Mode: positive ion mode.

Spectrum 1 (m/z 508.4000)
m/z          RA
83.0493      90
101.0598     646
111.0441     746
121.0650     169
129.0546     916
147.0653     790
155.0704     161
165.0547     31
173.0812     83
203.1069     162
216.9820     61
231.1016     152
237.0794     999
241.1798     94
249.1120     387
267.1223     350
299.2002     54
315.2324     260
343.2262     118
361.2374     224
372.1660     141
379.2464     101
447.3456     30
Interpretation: Tentative composition C30H54NO5+. RT = 726 s.
Fragment ions: 267.1223 C14H19O5+; 249.1120 C14H17O4+; 241.1798 C14H25O3+; 231.1016 C14H15O3+; 203.1069 C13H15O2+; 173.0812 C8H13O4+; 155.0704 C8H11O3+; 147.0653 C6H11O4+; 129.0546 C6H9O3+; 121.0650 C8H9O+; 111.0441 C6H7O2+; 101.0598 C5H9O2+; 83.0493 C5H7O+

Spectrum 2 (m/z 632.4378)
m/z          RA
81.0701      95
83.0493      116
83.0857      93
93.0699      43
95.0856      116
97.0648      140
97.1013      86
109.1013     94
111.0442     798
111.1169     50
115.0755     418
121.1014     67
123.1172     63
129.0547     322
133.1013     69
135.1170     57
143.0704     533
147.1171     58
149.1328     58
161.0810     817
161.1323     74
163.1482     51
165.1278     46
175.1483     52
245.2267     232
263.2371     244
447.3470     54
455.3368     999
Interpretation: [M+NH4]+ of C33H58O10; a weak lead is CCCCCCCCCCCCCCCC(=O)OCC(COC(=O)CCCCC(=O)OC)OC(=O)CCCCC(=O)OC or something close to it. Likely class: Glycerolipids. RT = 675 s.
Fragment ions: 455.3368 C26H47O6+; 263.2371 C18H31O+; 245.2267 C18H29+; 175.1483 C13H19+; 165.1278 C11H17O+; 163.1482 C12H19+; 161.1323 C12H17+; 161.0810 C7H13O4+; 149.1328 C11H17+; 147.1171 C11H15+; 143.0704 C7H11O3+; 135.1170 C10H15+; 133.1013 C10H13+; 129.0547 C6H9O3+; 123.1172 C9H15+; 121.1014 C9H13+; 115.0755 C6H11O2+; 111.1169 C8H15+; 111.0442 C6H7O2+; 109.1013 C8H13+; 97.1013 C7H13+; 97.0648 C6H9O+; 95.0856 C7H11+; 93.0699 C7H9+; 83.0857 C6H11+; 83.0493 C5H7O+; 81.0701 C6H9+
Possible structures for C33H58O10 [M+NH4]+ (probability): 0.08 CCCCCCCCCCCCCCCC(=O)OCC(COC(=O)CCCCC(=O)OC)OC(=O)CCCCC(=O)OC; 0.07 C=C(CCCCCCCCCCCCCC)OOCC(COC(=O)CCCCC(=O)OC)OC(=O)CCCCC(=O)OC; 0.85 something else

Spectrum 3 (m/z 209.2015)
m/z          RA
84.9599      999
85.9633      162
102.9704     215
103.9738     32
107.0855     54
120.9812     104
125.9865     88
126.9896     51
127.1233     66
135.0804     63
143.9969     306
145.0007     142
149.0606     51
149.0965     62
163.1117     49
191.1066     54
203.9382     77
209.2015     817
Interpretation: Tentative composition C13H25N2+. This spectrum alone may not be enough to confirm it. Some main peaks are unassigned, so the spectrum may be mixed. RT = 800 s

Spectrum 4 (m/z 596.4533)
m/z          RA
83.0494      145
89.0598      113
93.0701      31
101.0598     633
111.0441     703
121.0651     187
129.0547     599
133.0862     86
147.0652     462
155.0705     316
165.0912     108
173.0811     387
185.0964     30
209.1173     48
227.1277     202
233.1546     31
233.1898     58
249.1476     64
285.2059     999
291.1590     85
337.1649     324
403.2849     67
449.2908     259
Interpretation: Ranked ion formulas (unconfirmed): C34H62NO7+, score 0.80. If C34H62NO7+: main product ions: 291.1590 C17H23O4+, 285.2059 C16H29O4+, 233.1898 C16H25O+, 227.1277 C12H19O4+, 209.1173 C12H17O3+, 173.0811 C8H13O4+, 165.0912 C10H13O2+, 155.0705 C8H11O3+, 147.0652 C6H11O4+, 129.0547 C6H9O3+, 121.0651 C8H9O+, 111.0441 C6H7O2+, 101.0598 C5H9O2+, 83.0494 C5H7O+. RT = 716 s

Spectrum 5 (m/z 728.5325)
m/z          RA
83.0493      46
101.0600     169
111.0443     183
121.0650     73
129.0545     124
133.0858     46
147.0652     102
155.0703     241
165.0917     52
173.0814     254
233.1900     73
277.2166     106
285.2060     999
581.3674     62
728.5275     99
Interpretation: Ranked ion formulas (unconfirmed): C40H74NO10+, score 0.81. If C40H74NO10+: fragments: 285.2060 C16H29O4+, 277.2166 C18H29O2+, 233.1900 C16H25O+, 173.0814 C8H13O4+, 165.0917 C10H13O2+, 155.0703 C8H11O3+, 147.0652 C6H11O4+, 129.0545 C6H9O3+, 121.0650 C8H9O+, 111.0443 C6H7O2+, 101.0600 C5H9O2+, 83.0493 C5H7O+. RT = 709 s

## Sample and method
Source given for the study: environmental samples
Acquired on: Q Exactive
Study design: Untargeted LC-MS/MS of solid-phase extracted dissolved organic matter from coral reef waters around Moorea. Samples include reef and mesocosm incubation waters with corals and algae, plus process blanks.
Extract: solid-phase extraction (PPL)
Material: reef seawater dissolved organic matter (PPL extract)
Setting: coral reef, Moorea
Project: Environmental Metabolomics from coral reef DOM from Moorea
